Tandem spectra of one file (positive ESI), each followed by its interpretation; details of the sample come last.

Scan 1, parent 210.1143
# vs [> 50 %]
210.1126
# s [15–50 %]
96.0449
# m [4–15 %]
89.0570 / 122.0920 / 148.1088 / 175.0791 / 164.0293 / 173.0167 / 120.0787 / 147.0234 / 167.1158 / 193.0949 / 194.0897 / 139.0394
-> By mass alone: 139.0394 C7H7O3+, 96.0449 C5H6NO+. No confident formula. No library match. It comes off at 2.1 min.

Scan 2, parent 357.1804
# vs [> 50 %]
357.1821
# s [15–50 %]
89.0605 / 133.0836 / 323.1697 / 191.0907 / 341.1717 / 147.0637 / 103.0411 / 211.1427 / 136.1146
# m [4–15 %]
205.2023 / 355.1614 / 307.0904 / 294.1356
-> No confident formula. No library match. It comes off at 2.4 min.

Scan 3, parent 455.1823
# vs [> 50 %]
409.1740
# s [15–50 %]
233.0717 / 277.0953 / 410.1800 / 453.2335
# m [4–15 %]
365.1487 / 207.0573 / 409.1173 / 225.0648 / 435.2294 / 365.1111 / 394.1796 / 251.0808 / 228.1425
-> Best ion formula, uncertain: C24H27N2O7+. This scan alone may not settle the call. (p = 0.73). It comes off at 2.6 min.
Peak assignments: 409.1740 C23H25N2O5+; 365.1487 C21H21N2O4+; 365.1111 C20H17N2O5+; 277.0953 C17H13N2O2+; 251.0808 C15H11N2O2+; 233.0717 C15H9N2O+; 225.0648 C13H9N2O2+

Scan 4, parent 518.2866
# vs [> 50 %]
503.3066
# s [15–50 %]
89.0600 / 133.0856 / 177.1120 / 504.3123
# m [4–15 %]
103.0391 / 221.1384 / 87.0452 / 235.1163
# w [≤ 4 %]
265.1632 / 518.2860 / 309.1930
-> By mass alone: 103.0391 C4H7O3+, 89.0600 C4H9O2+. No confident formula. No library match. It comes off at 2.9 min.

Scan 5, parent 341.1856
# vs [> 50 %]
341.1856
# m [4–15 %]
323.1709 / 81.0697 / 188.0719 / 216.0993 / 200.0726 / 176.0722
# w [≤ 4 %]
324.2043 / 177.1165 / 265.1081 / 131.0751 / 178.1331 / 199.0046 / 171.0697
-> Best ion formula, uncertain: C20H25N2O3+. It comes off at 2.9 min.

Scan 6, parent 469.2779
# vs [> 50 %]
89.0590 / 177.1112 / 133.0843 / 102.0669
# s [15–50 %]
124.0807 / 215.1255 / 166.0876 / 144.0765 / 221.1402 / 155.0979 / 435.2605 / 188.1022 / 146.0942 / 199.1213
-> Best ion formula, uncertain: C25H41O8+. This scan alone may not settle the call. It comes off at 3.8 min.

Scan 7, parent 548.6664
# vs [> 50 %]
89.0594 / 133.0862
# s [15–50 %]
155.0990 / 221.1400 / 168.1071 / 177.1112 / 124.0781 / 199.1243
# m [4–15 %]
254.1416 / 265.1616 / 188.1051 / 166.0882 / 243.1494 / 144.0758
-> By mass alone: 144.0758 C5H10N3O2+, 89.0594 C4H9O2+. No confident formula. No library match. It comes off at 3.9 min.

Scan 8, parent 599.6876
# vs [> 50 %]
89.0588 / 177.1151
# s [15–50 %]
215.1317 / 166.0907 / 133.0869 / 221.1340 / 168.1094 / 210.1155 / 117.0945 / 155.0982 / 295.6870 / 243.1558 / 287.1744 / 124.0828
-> By mass alone: 89.0588 C4H9O2+. No confident formula. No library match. It comes off at 4.0 min.

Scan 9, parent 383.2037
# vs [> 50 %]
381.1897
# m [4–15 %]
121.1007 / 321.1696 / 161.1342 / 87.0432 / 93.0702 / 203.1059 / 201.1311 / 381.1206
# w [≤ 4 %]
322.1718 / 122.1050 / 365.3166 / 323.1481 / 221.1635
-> By mass alone: 121.1007 C9H13+, 93.0702 C7H9+, 87.0432 C4H7O2+. No confident formula. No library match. It comes off at 4.7 min.

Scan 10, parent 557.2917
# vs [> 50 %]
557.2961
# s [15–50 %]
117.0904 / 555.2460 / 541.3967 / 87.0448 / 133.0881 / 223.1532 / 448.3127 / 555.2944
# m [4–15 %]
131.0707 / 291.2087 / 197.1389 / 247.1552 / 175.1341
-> By mass alone: 131.0707 C6H11O3+, 87.0448 C4H7O2+. No confident formula. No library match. It comes off at 4.8 min.

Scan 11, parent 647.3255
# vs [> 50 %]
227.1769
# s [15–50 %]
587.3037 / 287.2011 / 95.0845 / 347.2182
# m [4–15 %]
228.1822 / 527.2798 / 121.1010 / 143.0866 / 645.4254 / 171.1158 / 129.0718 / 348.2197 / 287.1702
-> Best ion formula, uncertain: C31H51O14+. Another ion of the same compound would help confirm this. It comes off at 5.8 min.

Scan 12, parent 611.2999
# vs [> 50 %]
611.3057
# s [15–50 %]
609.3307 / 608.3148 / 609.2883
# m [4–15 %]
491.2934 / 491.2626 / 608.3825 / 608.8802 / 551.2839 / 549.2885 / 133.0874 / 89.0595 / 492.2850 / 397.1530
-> Best ion formula, uncertain: C29H48NaO12+. This scan alone may not settle the call. It comes off at 5.9 min.

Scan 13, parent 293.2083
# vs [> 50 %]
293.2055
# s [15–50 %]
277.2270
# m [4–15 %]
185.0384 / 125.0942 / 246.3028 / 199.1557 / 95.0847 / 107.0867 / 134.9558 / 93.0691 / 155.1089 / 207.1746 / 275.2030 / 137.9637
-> By mass alone: 95.0847 C7H11+, 93.0691 C7H9+. No confident formula. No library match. It comes off at 6.0 min.

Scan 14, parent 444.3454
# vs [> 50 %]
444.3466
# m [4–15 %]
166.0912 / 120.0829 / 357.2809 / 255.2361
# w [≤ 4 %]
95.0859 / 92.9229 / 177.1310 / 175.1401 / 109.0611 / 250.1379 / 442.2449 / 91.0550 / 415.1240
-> Best ion formula, uncertain: C28H46NO3+. This scan alone may not settle the call. It comes off at 6.8 min.

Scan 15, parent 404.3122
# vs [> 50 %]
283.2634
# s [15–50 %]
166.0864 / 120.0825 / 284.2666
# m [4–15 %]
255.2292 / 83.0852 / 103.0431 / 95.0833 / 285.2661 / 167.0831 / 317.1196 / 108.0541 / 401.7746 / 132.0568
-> Best ion formula, uncertain: C23H43NNaO3+. Another ion of the same compound would help confirm this. (p = 0.54). It comes off at 7.6 min.
Peak assignments: 283.2634 C18H35O2+; 166.0864 C9H12NO2+; 83.0852 C6H11+

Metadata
Sample origin: Homo sapiens
Mass spectrometer: maXis impact HD
Sample: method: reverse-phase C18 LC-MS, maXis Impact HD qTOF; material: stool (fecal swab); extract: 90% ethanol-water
Data set: American Gut Phase 1 - Metabolomics
